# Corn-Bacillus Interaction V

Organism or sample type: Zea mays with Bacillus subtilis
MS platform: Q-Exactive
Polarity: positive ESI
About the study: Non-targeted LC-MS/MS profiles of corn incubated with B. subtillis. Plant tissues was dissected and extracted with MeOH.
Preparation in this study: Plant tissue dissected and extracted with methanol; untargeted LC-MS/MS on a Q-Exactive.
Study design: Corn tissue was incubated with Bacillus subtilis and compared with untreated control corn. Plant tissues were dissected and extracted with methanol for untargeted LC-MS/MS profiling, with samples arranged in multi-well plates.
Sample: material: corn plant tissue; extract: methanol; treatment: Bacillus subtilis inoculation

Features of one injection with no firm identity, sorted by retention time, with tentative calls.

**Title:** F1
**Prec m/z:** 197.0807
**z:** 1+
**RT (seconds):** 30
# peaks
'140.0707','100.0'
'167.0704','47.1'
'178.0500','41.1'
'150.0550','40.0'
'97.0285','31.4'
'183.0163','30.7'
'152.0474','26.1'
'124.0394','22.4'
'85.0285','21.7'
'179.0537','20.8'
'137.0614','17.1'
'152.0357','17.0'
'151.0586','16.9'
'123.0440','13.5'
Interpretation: Ion formula probably C10H13O4+. Some main peaks are unassigned, so the spectrum may be mixed.

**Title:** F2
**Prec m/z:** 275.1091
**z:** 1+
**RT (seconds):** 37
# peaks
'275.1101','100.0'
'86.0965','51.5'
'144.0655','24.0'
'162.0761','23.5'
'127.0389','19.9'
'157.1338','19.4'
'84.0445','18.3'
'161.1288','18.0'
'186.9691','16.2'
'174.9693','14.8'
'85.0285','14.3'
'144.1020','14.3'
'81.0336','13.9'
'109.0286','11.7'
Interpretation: Fragments with one fitting formula: 109.0286 C6H5O2+, 85.0285 C4H5O2+, 81.0336 C5H5O+.

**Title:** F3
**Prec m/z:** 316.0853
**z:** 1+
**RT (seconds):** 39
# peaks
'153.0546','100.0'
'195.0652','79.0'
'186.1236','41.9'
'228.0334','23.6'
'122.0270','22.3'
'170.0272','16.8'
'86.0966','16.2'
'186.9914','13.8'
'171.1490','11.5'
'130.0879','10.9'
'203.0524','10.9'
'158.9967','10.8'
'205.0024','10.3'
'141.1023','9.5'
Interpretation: Neutral losses: C6H10O4 to 170.0272. Fragments with one fitting formula: 86.0966 C5H12N+. Often a marker: 86.0966 (leucine or isoleucine immonium); isomers are possible.

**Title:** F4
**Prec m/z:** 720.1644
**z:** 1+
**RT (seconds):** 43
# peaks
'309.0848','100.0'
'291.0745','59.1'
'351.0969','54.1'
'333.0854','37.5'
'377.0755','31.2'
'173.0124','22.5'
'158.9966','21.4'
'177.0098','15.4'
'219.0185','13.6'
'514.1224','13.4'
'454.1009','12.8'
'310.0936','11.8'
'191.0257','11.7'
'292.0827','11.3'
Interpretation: Tentative formulas, best first: C25H40NO19P2+ (score 0.09, explains 100%).

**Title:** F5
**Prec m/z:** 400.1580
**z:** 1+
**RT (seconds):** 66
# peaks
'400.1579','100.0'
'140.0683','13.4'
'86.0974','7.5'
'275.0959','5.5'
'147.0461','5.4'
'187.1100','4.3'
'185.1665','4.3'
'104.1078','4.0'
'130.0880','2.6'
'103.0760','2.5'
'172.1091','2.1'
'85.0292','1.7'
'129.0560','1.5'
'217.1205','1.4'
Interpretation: Fragments with one fitting formula: 104.1078 C5H14NO+, 103.0760 C5H11O2+, 85.0292 C4H5O2+. Often a marker: 104.1078 (choline); isomers are possible.

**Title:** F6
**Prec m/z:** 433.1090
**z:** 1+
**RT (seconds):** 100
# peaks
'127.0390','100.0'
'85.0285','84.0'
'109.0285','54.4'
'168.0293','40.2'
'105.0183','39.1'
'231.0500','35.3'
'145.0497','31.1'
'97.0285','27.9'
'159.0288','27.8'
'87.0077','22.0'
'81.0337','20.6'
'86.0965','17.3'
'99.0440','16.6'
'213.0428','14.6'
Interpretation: Tentative formulas, best first: C16H21N2O12+ (score 0.71, explains 83%). If right, neutral C16H20N2O12, [M+H]+. If C16H21N2O12+: peaks explained: 231.0500 C9H11O7+, 168.0293 C7H6NO4+, 159.0288 C6H7O5+, 145.0497 C6H9O4+, 127.0390 C6H7O3+, 109.0285 C6H5O2+, 105.0183 C3H5O4+, 99.0440 C5H7O2+, 97.0285 C5H5O2+, 87.0077 C3H3O3+, 86.0965 C5H12N+, 85.0285 C4H5O2+, 81.0337 C5H5O+.

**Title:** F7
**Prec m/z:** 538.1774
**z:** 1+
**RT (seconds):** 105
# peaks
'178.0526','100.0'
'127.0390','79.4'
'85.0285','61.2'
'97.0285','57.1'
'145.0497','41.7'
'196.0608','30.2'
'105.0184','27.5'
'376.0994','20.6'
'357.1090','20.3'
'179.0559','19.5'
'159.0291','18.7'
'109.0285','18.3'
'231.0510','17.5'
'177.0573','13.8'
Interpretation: The ion is C21H32NO15+. Likely class: Organooxygen compounds.
Annotated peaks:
  m/z 85.0285 C4H5O2+
  m/z 97.0285 C5H5O2+
  m/z 105.0184 C3H5O4+
  m/z 109.0285 C6H5O2+
  m/z 127.0390 C6H7O3+
  m/z 145.0497 C6H9O4+
  m/z 159.0291 C6H7O5+
  m/z 177.0573 C13H7N+•
  m/z 196.0608 C9H10NO4+
  m/z 231.0510 C9H11O7+
  m/z 376.0994 C15H20O11+•

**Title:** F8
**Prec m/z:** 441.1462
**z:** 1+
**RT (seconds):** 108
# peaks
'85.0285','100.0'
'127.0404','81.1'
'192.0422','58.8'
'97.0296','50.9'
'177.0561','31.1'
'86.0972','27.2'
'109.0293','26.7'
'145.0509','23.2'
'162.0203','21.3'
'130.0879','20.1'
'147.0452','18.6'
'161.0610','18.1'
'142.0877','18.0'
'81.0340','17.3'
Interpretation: Fragments with one fitting formula: 109.0293 C6H5O2+, 86.0972 C5H12N+, 85.0285 C4H5O2+, 81.0340 C5H5O+. Often a marker: 86.0972 (leucine or isoleucine immonium); isomers are possible.

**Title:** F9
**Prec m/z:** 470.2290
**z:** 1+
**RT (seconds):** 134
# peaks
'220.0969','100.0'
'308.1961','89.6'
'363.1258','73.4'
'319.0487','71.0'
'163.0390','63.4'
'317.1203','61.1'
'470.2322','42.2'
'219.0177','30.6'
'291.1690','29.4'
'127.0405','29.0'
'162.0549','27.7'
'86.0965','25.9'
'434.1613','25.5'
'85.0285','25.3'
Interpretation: Tentatively Di-caffeoyl-spermidine, O=C(C=Cc1ccc(O)c(O)c1)NCCCCNCCCNC(=O)C=Cc1ccc(O)c(O)c1 or a related isomer (C25H31N3O6, [M+H]+).

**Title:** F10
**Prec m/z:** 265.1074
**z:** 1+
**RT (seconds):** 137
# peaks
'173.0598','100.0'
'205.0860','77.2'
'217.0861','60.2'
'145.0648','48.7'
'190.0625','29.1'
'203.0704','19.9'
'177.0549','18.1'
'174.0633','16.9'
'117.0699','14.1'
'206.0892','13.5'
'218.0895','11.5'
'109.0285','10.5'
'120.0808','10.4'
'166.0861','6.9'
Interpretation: Neutral losses: C2H4O2 to 205.0860. Tentative formulas, best first: C14H17O5+ (score 0.68, explains 70%). If C14H17O5+: main product ions: 217.0861 C13H13O3+, 205.0860 C12H13O3+, 203.0704 C12H11O3+, 177.0549 C10H9O3+, 173.0598 C11H9O2+, 145.0648 C10H9O+, 117.0699 C9H9+, 109.0285 C6H5O2+.

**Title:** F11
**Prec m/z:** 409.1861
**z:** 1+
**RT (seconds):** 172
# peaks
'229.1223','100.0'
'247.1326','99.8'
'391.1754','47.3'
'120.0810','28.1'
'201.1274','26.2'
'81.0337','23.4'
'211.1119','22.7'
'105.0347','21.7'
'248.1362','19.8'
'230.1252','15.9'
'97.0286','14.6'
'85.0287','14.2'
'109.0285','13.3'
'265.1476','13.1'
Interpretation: Neutral losses: H2O to 391.1754, C6H10O5 to 247.1326, C6H12O6 to 229.1223. Fragments with one fitting formula: 120.0810 C8H10N+, 109.0285 C6H5O2+, 97.0286 C5H5O2+, 85.0287 C4H5O2+, 81.0337 C5H5O+. Often a marker: 120.0810 (phenylalanine immonium); isomers are possible.

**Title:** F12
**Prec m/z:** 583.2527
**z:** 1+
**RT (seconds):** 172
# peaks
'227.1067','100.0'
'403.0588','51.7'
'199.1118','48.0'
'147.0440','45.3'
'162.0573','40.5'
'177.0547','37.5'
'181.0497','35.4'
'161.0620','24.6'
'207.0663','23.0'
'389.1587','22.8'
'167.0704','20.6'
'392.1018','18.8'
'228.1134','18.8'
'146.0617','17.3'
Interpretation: Unassigned.

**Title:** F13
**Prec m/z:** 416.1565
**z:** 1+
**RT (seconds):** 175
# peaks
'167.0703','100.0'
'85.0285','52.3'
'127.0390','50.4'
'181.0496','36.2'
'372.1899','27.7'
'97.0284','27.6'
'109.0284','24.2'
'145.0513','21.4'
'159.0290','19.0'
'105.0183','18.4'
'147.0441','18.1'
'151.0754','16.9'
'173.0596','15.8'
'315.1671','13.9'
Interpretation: Fragments with one fitting formula: 127.0390 C6H7O3+, 105.0183 C3H5O4+, 97.0284 C5H5O2+, 85.0285 C4H5O2+. Tentative formulas, best first: C18H26NO10+ (score 0.23, explains 86%).

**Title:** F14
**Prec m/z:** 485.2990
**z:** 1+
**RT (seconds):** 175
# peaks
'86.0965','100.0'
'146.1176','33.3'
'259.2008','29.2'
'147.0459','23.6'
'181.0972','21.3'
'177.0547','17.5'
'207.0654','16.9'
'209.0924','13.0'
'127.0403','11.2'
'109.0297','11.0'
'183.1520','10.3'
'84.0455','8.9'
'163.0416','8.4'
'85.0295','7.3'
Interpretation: Fragments with one fitting formula: 86.0965 C5H12N+. Often a marker: 86.0965 (leucine or isoleucine immonium); isomers are possible.

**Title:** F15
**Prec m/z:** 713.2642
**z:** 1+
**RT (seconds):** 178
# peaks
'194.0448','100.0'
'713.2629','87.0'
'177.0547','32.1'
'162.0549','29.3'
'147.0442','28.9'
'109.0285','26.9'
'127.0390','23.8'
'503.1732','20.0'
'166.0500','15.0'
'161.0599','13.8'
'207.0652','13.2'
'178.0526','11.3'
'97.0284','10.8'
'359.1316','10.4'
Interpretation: Fragments with one fitting formula: 109.0285 C6H5O2+.

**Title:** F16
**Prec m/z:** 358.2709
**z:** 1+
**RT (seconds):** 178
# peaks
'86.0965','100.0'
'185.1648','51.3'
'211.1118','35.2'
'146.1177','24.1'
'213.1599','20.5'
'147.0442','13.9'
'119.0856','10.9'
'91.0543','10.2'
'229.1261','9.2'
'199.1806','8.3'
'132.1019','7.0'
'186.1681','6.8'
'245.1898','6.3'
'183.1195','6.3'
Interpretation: C18H36N3O4+; most likely C18H35N3O4 as [M+H]+. No structure assigned.
Annotated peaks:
  m/z 86.0965 C5H12N+
  m/z 91.0543 C7H7+
  m/z 119.0856 C9H11+
  m/z 132.1019 C6H14NO2+
  m/z 146.1177 C7H16NO2+
  m/z 147.0442 C9H7O2+
  m/z 185.1648 C10H21N2O+
  m/z 199.1806 C11H23N2O+
  m/z 213.1599 C11H21N2O2+
  m/z 245.1898 C17H25O+
Chance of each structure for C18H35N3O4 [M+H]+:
  Leu-Ile-Ile, CCC(C)C(NC(=O)C(NC(=O)C(N)CC(C)C)C(C)CC)C(=O)O: 0.15
  Leu-leu-leu, CC(C)CC(N)C(=O)NC(CC(C)C)C(=O)NC(CC(C)C)C(=O)O: 0.08
  Ile-Ile-Ile, CCC(C)C(N)C(=O)NC(C(=O)NC(C(=O)O)C(C)CC)C(C)CC: 0.07
  Leu-Leu-Ile, CCC(C)C(NC(=O)C(CC(C)C)NC(=O)C(N)CC(C)C)C(=O)O: 0.03
  CCC(C)C(NC(=O)C(NC(=O)C(N)CC(C)C)C(C)C)C(=O)OC (in silico): 0.03
  other: 0.64

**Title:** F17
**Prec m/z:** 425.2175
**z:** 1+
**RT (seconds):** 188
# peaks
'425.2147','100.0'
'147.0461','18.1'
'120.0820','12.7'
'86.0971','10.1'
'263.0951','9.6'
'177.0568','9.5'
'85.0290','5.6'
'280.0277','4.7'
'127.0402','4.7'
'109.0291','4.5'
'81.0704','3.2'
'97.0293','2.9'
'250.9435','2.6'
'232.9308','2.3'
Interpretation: Fragments with one fitting formula: 109.0291 C6H5O2+, 97.0293 C5H5O2+, 86.0971 C5H12N+, 85.0290 C4H5O2+, 81.0704 C6H9+. Often a marker: 86.0971 (leucine or isoleucine immonium); isomers are possible.

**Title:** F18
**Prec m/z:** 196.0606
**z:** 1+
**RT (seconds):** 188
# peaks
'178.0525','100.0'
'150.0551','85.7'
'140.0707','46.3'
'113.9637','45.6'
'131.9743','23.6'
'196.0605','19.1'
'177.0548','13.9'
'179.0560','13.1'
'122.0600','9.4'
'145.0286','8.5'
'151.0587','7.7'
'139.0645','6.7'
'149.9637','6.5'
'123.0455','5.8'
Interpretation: Ion formula probably C9H10NO4+. The call may need more than this one scan.

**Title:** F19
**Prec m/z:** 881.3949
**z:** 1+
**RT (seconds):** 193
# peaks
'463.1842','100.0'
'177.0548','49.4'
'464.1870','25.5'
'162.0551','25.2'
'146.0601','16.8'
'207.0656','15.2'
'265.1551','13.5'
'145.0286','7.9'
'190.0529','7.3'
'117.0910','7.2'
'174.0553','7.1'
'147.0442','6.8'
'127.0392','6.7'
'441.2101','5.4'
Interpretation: The ion is C48H57N4O12+. A better scan would help confirm this.
Annotated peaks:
  m/z 117.0910 C6H13O2+
  m/z 127.0392 C6H7O3+
  m/z 145.0286 C9H5O2+
  m/z 146.0601 C9H8NO+
  m/z 147.0442 C9H7O2+
  m/z 162.0551 C9H8NO2+
  m/z 174.0553 C10H8NO2+
  m/z 177.0548 C10H9O3+
  m/z 265.1551 C14H21N2O3+
Chance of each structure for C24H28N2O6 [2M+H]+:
  Diferuloyl putrescine, COc1cc(C=CC(=O)NCCCCNC(=O)C=Cc2ccc(O)c(OC)c2)ccc1O: 0.30
  other: 0.70

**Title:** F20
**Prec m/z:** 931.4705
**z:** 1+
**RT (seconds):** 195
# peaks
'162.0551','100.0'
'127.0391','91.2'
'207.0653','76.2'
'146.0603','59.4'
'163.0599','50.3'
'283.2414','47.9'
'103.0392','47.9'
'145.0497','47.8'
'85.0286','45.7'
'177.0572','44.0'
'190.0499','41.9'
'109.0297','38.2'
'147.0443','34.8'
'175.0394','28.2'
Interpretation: Fragments with one fitting formula: 127.0391 C6H7O3+, 103.0392 C4H7O3+, 85.0286 C4H5O2+.

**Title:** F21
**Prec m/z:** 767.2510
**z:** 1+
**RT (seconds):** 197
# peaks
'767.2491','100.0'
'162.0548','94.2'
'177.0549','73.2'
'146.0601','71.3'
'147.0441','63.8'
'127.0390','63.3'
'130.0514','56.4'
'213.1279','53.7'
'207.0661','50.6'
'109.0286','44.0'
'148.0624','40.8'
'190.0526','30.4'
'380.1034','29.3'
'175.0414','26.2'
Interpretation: Fragments with one fitting formula: 109.0286 C6H5O2+.

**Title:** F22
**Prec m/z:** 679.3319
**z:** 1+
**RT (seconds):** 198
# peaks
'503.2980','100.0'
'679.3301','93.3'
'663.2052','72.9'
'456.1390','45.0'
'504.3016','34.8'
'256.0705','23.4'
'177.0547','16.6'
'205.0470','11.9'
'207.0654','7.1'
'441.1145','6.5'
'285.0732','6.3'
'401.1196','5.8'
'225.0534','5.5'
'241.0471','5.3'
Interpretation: Ion formula probably C33H52NaO13+. Another ion of the same compound would help confirm this.

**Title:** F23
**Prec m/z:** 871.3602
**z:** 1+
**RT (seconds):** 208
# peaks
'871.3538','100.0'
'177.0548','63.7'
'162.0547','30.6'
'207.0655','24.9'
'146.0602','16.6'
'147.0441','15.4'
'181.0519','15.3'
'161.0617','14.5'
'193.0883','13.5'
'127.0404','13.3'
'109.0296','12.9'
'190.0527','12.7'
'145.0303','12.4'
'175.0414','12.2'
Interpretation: No annotation.

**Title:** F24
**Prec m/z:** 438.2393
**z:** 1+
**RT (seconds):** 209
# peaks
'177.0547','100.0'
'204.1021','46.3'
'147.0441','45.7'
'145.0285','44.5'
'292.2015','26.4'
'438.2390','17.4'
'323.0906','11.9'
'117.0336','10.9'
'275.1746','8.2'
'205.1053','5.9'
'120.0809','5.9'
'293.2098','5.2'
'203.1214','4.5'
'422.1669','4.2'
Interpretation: Tentatively Dicoumaroyl Spermidine, O=C(C=Cc1ccc(O)cc1)NCCCCNCCCNC(=O)C=Cc1ccc(O)cc1 (C25H31N3O4, [M+H]+).
Annotated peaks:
  m/z 117.0336 C8H5O+
  m/z 120.0809 C8H10N+
  m/z 145.0285 C9H5O2+
  m/z 147.0441 C9H7O2+
  m/z 177.0547 C10H9O3+
  m/z 204.1021 C12H14NO2+
  m/z 275.1746 C16H23N2O2+
  m/z 292.2015 C16H26N3O2+
  m/z 438.2390 C25H32N3O4+ (precursor)
Chance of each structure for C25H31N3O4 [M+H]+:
  Dicoumaroyl Spermidine, O=C(C=Cc1ccc(O)cc1)NCCCCNCCCNC(=O)C=Cc1ccc(O)cc1: 0.55
  NCCCNCCCCN(C(=O)C=Cc1ccc(O)cc1)C(=O)C=Cc1ccc(O)cc1: 0.04
  other: 0.41

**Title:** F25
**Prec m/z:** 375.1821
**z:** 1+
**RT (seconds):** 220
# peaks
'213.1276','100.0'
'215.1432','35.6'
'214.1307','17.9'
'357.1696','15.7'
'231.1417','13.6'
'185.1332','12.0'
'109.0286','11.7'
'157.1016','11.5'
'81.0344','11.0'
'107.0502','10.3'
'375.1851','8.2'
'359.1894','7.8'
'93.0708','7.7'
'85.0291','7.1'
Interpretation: Fragments with one fitting formula: 157.1016 C12H13+, 109.0286 C6H5O2+, 85.0291 C4H5O2+.

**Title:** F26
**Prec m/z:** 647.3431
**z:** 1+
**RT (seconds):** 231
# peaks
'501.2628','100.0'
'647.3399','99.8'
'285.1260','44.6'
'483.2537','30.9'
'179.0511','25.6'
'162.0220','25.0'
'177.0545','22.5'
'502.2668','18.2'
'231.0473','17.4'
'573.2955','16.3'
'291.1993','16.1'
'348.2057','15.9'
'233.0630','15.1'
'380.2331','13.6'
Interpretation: C33H52NaO11+; most likely C33H52O11 as [M+Na]+. No structure assigned. Another ion of the same compound would help confirm this.
Annotated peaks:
  m/z 177.0545 C10H9O3+
  m/z 231.0473 C7H12NaO7+
  m/z 233.0630 C7H14NaO7+
  m/z 348.2057 C22H29NaO2+•
  m/z 380.2331 C23H33NaO3+•
  m/z 647.3399 C33H52NaO11+ (precursor)

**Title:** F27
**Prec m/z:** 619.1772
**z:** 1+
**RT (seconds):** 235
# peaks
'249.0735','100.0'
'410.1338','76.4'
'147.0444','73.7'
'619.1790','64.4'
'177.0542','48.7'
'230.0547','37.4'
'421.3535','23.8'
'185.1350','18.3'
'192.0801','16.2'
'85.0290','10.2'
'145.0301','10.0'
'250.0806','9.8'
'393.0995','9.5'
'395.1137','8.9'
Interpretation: Fragments with one fitting formula: 85.0290 C4H5O2+.

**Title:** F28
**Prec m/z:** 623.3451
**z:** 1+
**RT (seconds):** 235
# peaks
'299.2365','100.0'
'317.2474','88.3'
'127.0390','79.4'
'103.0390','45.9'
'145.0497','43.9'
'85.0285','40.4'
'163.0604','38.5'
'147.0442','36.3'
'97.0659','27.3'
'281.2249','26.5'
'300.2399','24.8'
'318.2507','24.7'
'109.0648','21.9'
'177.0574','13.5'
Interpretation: Ion formula probably C33H51O11+.
Annotated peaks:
  m/z 85.0285 C4H5O2+
  m/z 103.0390 C4H7O3+
  m/z 109.0648 C7H9O+
  m/z 127.0390 C6H7O3+
  m/z 145.0497 C6H9O4+
  m/z 147.0442 C9H7O2+
  m/z 163.0604 C6H11O5+
  m/z 281.2249 C21H29+
  m/z 299.2365 C21H31O+
  m/z 317.2474 C21H33O2+

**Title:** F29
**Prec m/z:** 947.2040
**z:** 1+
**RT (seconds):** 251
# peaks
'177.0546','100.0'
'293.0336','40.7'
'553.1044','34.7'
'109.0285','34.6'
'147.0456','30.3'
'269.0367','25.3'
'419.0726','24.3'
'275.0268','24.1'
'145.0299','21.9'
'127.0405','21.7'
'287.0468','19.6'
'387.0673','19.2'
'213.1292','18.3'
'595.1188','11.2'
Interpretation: Fragments with one fitting formula: 109.0285 C6H5O2+.
